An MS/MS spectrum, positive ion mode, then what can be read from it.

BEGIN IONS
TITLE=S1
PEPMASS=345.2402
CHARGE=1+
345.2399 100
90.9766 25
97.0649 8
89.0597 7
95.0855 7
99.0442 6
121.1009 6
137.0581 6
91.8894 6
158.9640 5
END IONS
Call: Best ion formula, uncertain: C20H34NaO3+. Another ion of the same compound would help confirm this. Retention time: 6.6 min.
